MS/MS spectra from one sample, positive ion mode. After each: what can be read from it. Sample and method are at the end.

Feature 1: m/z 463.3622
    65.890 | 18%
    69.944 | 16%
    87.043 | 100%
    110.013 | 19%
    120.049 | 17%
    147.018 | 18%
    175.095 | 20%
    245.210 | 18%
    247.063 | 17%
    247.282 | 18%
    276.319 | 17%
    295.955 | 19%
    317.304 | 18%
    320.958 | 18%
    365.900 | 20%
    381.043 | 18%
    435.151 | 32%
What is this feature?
Ion formula probably C25H51O7+. RT = 640 s

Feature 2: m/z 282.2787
    69.070 | 9% <C5H9+>
    81.069 | 9% <C6H9+>
    83.085 | 18% <C6H11+>
    95.085 | 13% <C7H11+>
    97.064 | 6% <C6H9O+>
    97.101 | 22% <C7H13+>
    100.075 | 10% <C5H10NO+>
    109.101 | 11% <C8H13+>
    111.080 | 8% <C7H11O+>
    111.116 | 16% <C8H15+>
    114.091 | 15% <C6H12NO+>
    121.101 | 10% <C9H13+>
    123.117 | 7% <C9H15+>
    125.096 | 7% <C8H13O+>
    128.107 | 13% <C7H14NO+>
    135.117 | 17% <C10H15+>
    139.112 | 7% <C9H15O+>
    142.122 | 8% <C8H16NO+>
    149.132 | 16% <C11H17+>
    156.138 | 7% <C9H18NO+>
    163.148 | 10%
    170.154 | 6% <C10H20NO+>
    177.163 | 7%
    191.179 | 6%
    247.242 | 44% <C18H31+>
    248.245 | 6%
    265.252 | 35% <C18H33O+>
    282.279 | 100% <precursor>
Identity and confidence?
A weak lead: FA 18:1 amide, C18H35NO, [M+H]+. (p = 0.55). RT = 644 s

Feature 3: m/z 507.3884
    57.070 | 6% <C4H9+>
    60.909 | 4%
    65.066 | 4%
    69.945 | 4%
    71.086 | 5% <C5H11+>
    81.024 | 5%
    85.101 | 6% <C6H13+>
    87.044 | 100% <C4H7O2+>
    133.064 | 5% <C9H9O+>
    151.170 | 5%
    161.095 | 5% <C11H13O+>
    196.996 | 6%
    200.158 | 5%
    203.022 | 5%
    236.990 | 5%
    239.144 | 5%
    273.027 | 6%
    366.037 | 5%
    418.270 | 5%
    427.426 | 5%
    447.133 | 5%
    469.319 | 16%
    470.320 | 5%
    485.299 | 8%
    489.145 | 9%
Annotation?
Ion formula probably C27H55O8+. (p = 0.60). RT = 639 s.
Structure candidates for C27H54O8 [M+H]+, most likely first: CCCCCCCCCCCCCOCCOCCOCCOCCOCCOCCOC(C)=O (29%) | CCCCCCCCCCCCCOCCOCCOCCOCCOCCOCCC(=O)OC (10%) | CCCCCCCCCCCCCCCCOCC(COC1OC(CO)C(O)C(O)C1OC)OC (4%) | not listed (57%)

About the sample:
Source given for the study: environmental samples
Mass spectrometer: Q Exactive
This injection: material: deep seawater dissolved organic matter; setting: Eastern Tropical North Pacific, deep water (>500 m)
Data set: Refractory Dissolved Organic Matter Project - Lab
Tags: dissolved organic matter
Accession: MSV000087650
